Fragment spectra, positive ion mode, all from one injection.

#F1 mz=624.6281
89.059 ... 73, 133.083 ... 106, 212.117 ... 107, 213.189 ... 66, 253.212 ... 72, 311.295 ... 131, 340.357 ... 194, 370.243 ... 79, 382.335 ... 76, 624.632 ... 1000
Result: Tentative composition C40H82NO3+. Eluted at 1209 s.

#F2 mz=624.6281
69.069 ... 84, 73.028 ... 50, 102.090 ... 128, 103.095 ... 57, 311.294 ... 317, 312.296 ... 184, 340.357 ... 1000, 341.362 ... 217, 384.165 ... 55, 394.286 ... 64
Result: Tentative composition C40H82NO3+. A better scan would help confirm this. Eluted at 1209 s.

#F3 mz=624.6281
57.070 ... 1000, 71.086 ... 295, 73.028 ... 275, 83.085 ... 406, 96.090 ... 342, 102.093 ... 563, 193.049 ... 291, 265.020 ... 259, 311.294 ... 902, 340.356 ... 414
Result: Ion C40H82NO3+, likely [M+H]+ of C40H81NO3; structure open. Eluted at 1209 s.

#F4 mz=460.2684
69.033 ... 59 (C4H5O+), 71.048 ... 35, 84.053 ... 71, 107.085 ... 233 (C8H11+), 119.085 ... 1000 (C9H11+), 120.089 ... 159, 129.054 ... 33, 135.081 ... 89 (C9H11O+), 149.024 ... 31, 177.087 ... 38
Result: Tentative composition C26H38NO6+. A better scan would help confirm this. Estimated probability 0.83. Eluted at 1210 s.

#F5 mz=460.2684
57.034 ... 143 (C3H5O+), 57.071 ... 65 (C4H9+), 69.033 ... 203 (C4H5O+), 75.044 ... 77 (C3H7O2+), 86.032 ... 76, 91.054 ... 322 (C7H7+), 107.086 ... 440 (C8H11+), 108.089 ... 212, 119.085 ... 1000 (C9H11+), 120.089 ... 80
Result: Tentative composition C26H38NO6+. A better scan would help confirm this. Estimated probability 0.81. Eluted at 1210 s.

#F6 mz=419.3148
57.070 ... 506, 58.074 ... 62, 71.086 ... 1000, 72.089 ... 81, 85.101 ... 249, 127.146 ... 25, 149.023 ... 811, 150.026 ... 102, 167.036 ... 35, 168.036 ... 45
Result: Tentative formulas, best first: C26H43O4+ (score 0.85, explains 54%). If right, neutral C26H42O4, [M+H]+. Assuming C26H43O4+: main product ions: 149.023 C8H5O3+, 85.101 C6H13+, 71.086 C5H11+, 57.070 C4H9+. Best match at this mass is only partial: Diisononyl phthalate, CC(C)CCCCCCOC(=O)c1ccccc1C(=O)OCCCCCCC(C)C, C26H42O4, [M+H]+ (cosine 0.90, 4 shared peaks). Eluted at 1210 s.

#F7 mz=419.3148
57.070 ... 1000 (C4H9+), 71.086 ... 757 (C5H11+), 72.088 ... 84, 85.101 ... 234 (C6H13+), 120.088 ... 90, 123.079 ... 91, 149.023 ... 832 (C8H5O3+), 150.028 ... 159, 264.086 ... 84, 302.186 ... 76
Result: Ion C26H43O4+, likely [M+H]+ of C26H42O4; structure open. Likely class: Benzene and substituted derivatives. A better scan would help confirm this. Estimated probability 0.89. Eluted at 1210 s.

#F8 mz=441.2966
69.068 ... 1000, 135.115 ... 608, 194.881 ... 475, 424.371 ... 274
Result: Composition C26H42NaO4+; not identified further. This ion alone may not settle the call. Some main peaks are unassigned, so the spectrum may be mixed. Eluted at 1211 s.

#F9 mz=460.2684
57.033 ... 92 (C3H5O+), 65.037 ... 56, 69.032 ... 48, 91.054 ... 118 (C7H7+), 99.044 ... 42 (C5H7O2+), 107.085 ... 297 (C8H11+), 119.085 ... 1000 (C9H11+), 120.088 ... 105, 135.080 ... 229, 136.083 ... 80
Result: Tentative composition C26H38NO6+. A better scan would help confirm this. Estimated probability 0.83. Eluted at 1211 s.

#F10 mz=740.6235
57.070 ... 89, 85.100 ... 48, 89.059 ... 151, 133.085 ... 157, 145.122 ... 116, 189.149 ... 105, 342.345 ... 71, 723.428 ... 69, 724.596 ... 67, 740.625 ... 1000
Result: Tentative composition C40H86NO10+. Eluted at 1212 s.

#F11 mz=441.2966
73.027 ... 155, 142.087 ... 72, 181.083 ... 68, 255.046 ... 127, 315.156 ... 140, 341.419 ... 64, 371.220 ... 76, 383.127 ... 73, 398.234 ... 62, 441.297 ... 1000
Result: Composition C26H42NaO4+; not identified further. This ion alone may not settle the call. Eluted at 1212 s.

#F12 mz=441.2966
55.056 ... 330, 74.031 ... 759, 119.085 ... 1000 (C9H11+), 119.110 ... 49, 121.065 ... 737 (C8H9O+), 124.042 ... 493, 147.065 ... 245 (C6H11O4+), 174.153 ... 105, 261.135 ... 173
Result: Tentatively Diisononyl phthalate, CC(C)CCCCCCOC(=O)c1ccccc1C(=O)OCCCCCCC(C)C or a related isomer (C26H42O4, [M+Na]+). Likely class: Benzene and substituted derivatives. This ion alone may not settle the call. Estimated probability 0.56. Eluted at 1213 s.

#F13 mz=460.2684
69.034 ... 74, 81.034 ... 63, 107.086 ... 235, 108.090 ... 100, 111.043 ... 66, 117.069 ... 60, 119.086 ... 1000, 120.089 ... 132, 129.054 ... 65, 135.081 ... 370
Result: Small ions: 135.081 C9H11O+, 119.086 C9H11+, 107.086 C8H11+, 81.034 C5H5O+, 69.034 C4H5O+. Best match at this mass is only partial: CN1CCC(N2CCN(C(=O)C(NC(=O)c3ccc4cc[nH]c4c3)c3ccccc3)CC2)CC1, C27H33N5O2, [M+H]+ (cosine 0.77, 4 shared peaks). Eluted at 1213 s.

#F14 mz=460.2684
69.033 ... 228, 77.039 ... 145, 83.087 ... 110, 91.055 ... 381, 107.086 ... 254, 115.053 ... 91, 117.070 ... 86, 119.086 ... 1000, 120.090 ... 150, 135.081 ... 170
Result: Small ions: 135.081 C9H11O+, 119.086 C9H11+, 117.070 C9H9+, 107.086 C8H11+, 91.055 C7H7+, 77.039 C6H5+. Possible markers: 91.055 (benzyl or tropylium). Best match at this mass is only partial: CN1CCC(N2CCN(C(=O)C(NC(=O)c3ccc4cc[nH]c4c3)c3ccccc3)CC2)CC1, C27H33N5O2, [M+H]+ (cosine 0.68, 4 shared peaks). Eluted at 1213 s.

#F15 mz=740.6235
55.055 ... 444, 57.070 ... 671 (C4H9+), 71.086 ... 1000 (C5H11+), 73.064 ... 366 (C4H9O+), 85.101 ... 685 (C6H13+), 89.061 ... 983, 97.101 ... 205 (C7H13+), 101.095 ... 276 (C6H13O+), 133.086 ... 369, 145.122 ... 219 (C8H17O2+)
Result: Ion C40H86NO10+, likely [M+NH4]+ of C40H82O10; structure open. Estimated probability 0.74. Eluted at 1214 s.
Chance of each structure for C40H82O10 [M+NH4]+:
- CCCCCCCCCCCCCCCCCCOCCOCCOCCOCCOCCOCCOCCOCCOCCOCCCC, p=0.29
- CCCCCCCCCCCCOCCOCCOCCOCCOCCOCCOCCOCCOCCOCCCCCCCCCC, p=0.09
- CCCCCCCCCCCCOCCCC(CCCCCCCC)C(CO)OCCOCCOCCOCCOCCOCCOCCO, p=0.06
- CCCCCCCCCCCCCCCCOCCOCCOCCOCCOCCOCCOCCOCCOCCOCCCCCC, p=0.05
- CCCCCCCCCCCCCCCOCCOCCOCCOCCOCCOCCOCCOCCOCCOCCCCCCC, p=0.05
- not listed, p=0.46

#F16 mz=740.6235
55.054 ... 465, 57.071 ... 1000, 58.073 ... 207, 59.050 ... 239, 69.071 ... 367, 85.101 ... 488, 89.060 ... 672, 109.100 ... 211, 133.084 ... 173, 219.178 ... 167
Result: Tentative composition C40H86NO10+. A better scan would help confirm this. Eluted at 1214 s.

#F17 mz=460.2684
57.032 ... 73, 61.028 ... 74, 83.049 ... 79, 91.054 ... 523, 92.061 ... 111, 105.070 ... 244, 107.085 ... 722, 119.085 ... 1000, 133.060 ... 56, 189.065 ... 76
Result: Small ions: 105.070 C8H9+, 91.054 C7H7+, 61.028 C2H5O2+. Possible markers: 91.054 (benzyl or tropylium). Eluted at 1215 s.

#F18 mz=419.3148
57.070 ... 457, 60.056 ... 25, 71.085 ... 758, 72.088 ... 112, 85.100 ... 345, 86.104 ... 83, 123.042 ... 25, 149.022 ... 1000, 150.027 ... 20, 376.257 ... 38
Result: Composition C26H43O4+; not identified further. A better scan would help confirm this. Eluted at 1215 s.

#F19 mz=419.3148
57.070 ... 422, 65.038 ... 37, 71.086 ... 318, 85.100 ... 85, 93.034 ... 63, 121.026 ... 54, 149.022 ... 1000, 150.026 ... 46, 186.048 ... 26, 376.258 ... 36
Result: Composition C26H43O4+; not identified further. A better scan would help confirm this. Eluted at 1215 s.

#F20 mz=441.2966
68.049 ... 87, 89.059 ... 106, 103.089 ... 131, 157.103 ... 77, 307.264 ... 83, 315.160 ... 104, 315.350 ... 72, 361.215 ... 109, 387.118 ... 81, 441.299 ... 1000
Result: Composition C26H42NaO4+; not identified further. This ion alone may not settle the call. Eluted at 1217 s.

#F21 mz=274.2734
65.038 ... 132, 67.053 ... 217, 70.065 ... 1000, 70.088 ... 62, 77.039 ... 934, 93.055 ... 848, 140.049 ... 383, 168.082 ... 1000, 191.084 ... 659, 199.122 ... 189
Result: Tentative composition C16H36NO2+. Some main peaks are unassigned, so the spectrum may be mixed. Eluted at 1218 s.

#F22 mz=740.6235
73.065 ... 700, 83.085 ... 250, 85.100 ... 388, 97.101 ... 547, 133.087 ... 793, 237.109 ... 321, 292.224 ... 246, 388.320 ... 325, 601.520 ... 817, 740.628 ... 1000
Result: Tentative composition C40H86NO10+. A better scan would help confirm this. Eluted at 1218 s.

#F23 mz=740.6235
57.070 ... 705 (C4H9+), 69.072 ... 170, 73.063 ... 335, 83.085 ... 532 (C6H11+), 89.060 ... 1000, 97.100 ... 322, 123.116 ... 328 (C9H15+), 223.079 ... 304, 365.268 ... 165 (C22H37O4+), 465.407 ... 216
Result: Ion C40H86NO10+, likely [M+NH4]+ of C40H82O10; structure open. Estimated probability 0.74. Eluted at 1218 s.
Chance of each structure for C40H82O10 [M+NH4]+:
- CCCCCCCCCCCCCCCCCCOCCOCCOCCOCCOCCOCCOCCOCCOCCOCCCC, p=0.17
- CCCCCCCCCCCCCCCCOCCOCCOCCOCCOCCOCCOCCOCCOCCOCCCCCC, p=0.07
- CCCCCCCCCCCCCCCOCCOCCOCCOCCOCCOCCOCCOCCOCCOCCCCCCC, p=0.07
- CCCCCCCCCCCCOCCOCCOCCOCCOCCOCCOCCOCCOCCOCCCCCCCCCC, p=0.06
- CCCCCCCCCCCCOCCCC(CCCCCCCC)C(CO)OCCOCCOCCOCCOCCOCCOCCO, p=0.04
- not listed, p=0.59

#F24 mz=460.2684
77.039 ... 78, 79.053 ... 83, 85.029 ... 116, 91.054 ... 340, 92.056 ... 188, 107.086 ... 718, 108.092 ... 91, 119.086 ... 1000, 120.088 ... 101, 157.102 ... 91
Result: Small ions: 157.102 C12H13+, 119.086 C9H11+, 107.086 C8H11+, 91.054 C7H7+, 85.029 C4H5O2+, 77.039 C6H5+. Possible markers: 91.054 (benzyl or tropylium). Tentative formulas, best first: C26H38NO6+ (score 0.47, explains 60%). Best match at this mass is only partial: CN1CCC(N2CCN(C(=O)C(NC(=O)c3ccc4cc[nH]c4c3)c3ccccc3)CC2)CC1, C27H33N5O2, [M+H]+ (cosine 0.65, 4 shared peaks). Eluted at 1219 s.

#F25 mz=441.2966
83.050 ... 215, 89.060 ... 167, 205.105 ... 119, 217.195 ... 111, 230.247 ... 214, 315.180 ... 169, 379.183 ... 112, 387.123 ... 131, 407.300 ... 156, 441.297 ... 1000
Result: Composition C26H42NaO4+; not identified further. This ion alone may not settle the call. Eluted at 1219 s.

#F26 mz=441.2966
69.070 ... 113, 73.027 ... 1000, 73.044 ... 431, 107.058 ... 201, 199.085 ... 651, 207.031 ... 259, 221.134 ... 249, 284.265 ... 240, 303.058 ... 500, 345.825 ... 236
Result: Composition C26H42NaO4+; not identified further. This ion alone may not settle the call. Some main peaks are unassigned, so the spectrum may be mixed. Eluted at 1220 s.

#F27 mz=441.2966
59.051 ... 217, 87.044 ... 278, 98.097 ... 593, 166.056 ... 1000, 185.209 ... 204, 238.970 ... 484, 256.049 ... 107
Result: Composition C26H42NaO4+; not identified further. This ion alone may not settle the call. Some main peaks are unassigned, so the spectrum may be mixed. Eluted at 1223 s.

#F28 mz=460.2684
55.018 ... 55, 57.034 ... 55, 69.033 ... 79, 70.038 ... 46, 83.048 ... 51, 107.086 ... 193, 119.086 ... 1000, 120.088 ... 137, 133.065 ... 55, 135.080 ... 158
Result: Small ions: 135.080 C9H11O+, 119.086 C9H11+, 107.086 C8H11+, 57.034 C3H5O+, 55.018 C3H3O+. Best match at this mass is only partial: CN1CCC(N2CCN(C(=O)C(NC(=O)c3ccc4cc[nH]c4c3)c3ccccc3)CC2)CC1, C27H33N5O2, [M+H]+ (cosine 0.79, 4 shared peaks). Eluted at 1224 s.

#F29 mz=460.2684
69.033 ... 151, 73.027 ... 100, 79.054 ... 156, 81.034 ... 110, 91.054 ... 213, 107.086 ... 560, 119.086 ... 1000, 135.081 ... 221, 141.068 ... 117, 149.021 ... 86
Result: Small ions: 135.081 C9H11O+, 119.086 C9H11+, 107.086 C8H11+, 91.054 C7H7+, 81.034 C5H5O+, 79.054 C6H7+, 69.033 C4H5O+. Possible markers: 91.054 (benzyl or tropylium). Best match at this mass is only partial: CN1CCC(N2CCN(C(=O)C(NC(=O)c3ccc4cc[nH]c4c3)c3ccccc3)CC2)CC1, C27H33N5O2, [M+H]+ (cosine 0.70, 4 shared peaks). Eluted at 1224 s.

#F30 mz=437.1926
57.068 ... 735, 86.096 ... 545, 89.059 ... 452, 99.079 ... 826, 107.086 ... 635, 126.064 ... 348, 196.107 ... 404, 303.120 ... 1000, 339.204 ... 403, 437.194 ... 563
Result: Small ions: 107.086 C8H11+, 86.096 C5H12N+. Possible markers: 86.096 (leucine or isoleucine immonium). Eluted at 1224 s.

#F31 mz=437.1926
57.072 ... 461, 67.055 ... 783 (C5H7+), 71.085 ... 1000 (C5H11+), 95.085 ... 180, 121.099 ... 212, 123.081 ... 979 (C8H11O+), 135.056 ... 572, 184.034 ... 433, 353.236 ... 315
Result: Tentative composition C24H30NaO6+. A better scan would help confirm this. Estimated probability 0.74. Eluted at 1225 s.

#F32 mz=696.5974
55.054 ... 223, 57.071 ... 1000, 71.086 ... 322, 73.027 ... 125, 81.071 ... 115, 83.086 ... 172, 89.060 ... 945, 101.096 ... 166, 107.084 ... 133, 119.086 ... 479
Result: Small ions: 119.086 C9H11+, 89.060 C4H9O2+, 83.086 C6H11+, 57.071 C4H9+, 55.054 C4H7+. Possible markers: 89.060 (polyethylene glycol unit). Eluted at 1225 s.

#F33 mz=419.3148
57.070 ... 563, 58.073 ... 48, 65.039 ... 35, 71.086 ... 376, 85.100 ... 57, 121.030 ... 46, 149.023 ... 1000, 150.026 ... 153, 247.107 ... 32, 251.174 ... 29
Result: Composition C26H43O4+; not identified further. A better scan would help confirm this. Eluted at 1225 s.

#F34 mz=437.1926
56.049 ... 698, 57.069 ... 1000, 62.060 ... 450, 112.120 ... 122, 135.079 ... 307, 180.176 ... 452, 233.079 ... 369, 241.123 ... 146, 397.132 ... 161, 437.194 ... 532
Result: Tentative composition C24H30NaO6+. A better scan would help confirm this. Eluted at 1226 s.

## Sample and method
Sample origin: Tolypocladium inflatum
Instrument: 6545 Q-TOF LC/MS
Preparation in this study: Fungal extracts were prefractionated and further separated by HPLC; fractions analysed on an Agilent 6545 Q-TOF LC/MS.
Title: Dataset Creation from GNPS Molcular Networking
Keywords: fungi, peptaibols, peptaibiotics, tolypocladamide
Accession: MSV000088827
